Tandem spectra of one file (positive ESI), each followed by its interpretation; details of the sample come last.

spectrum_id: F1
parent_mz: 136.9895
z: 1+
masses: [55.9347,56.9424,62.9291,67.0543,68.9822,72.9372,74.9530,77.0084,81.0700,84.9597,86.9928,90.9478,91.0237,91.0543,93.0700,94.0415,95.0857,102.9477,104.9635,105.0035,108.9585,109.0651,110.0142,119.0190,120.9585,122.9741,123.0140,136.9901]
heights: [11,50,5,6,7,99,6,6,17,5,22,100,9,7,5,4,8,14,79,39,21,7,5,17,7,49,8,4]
Reads as iron adduct ion (FeC2H9O3+). Eluted at 311 s. Energy setting: 60.

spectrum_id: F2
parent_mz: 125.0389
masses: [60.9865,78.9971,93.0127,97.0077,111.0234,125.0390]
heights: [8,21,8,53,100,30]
Reads as aluminium adduct ion (AlC2H10O4+). Eluted at 311 s. Energy setting: 60.

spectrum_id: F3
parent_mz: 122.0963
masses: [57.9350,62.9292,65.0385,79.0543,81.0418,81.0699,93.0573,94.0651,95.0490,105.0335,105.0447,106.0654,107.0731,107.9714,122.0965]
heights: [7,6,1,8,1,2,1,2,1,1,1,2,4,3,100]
Likely formula C8H11N ([M+H]+, ion C8H12N+). Eluted at 311 s. Energy setting: 60.

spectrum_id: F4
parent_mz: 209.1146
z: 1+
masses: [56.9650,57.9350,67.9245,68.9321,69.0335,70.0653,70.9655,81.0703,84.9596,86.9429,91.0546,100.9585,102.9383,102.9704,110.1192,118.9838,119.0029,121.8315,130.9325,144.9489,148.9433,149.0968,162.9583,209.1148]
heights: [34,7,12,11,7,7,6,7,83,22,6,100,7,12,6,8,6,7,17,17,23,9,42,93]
Reads as inorganic or metal-containing ion. Eluted at 312 s. Energy setting: 60.

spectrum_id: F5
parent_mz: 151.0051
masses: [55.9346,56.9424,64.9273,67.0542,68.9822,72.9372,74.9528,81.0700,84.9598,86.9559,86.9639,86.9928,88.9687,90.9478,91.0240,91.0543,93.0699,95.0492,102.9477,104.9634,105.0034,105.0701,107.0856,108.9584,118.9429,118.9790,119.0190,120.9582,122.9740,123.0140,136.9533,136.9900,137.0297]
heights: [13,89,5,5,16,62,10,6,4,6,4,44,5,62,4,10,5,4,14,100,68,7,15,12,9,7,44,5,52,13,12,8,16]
Reads as inorganic or metal-containing ion. The spectrum may be mixed. Eluted at 312 s. Energy setting: 60.

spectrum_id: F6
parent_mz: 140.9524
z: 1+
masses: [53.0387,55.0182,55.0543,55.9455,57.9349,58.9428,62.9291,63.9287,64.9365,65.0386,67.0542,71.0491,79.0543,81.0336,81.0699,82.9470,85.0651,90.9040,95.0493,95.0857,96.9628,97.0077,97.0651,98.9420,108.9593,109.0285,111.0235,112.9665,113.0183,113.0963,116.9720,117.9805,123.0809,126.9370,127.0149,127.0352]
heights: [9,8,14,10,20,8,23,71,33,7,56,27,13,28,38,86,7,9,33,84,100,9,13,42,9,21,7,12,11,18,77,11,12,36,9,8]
Neutral losses: C2H2O to 98.9420, CO2 to 96.9628. No formula scored well. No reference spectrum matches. Eluted at 311 s. Energy setting: 60.

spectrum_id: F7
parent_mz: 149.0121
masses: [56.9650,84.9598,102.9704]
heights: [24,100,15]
Reads as calcium adduct ion (CaC3H9O4+). Eluted at 312 s. Energy setting: 60.

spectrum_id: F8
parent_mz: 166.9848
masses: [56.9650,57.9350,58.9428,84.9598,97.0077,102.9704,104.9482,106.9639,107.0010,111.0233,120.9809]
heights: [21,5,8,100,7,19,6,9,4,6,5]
Reads as inorganic or metal-containing ion. The spectrum may be mixed. Eluted at 312 s. Energy setting: 60.

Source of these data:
Instrument: Thermo Q Exactive Orbitrap
Sample: method: positive mode, data-dependent top5 MS2; run type: standard; material: cytokinin standard mix; chromatography: Reversed phase; ACQUITY UPLC BEH C18 (100 x 2.1mm,1.7um)
Title: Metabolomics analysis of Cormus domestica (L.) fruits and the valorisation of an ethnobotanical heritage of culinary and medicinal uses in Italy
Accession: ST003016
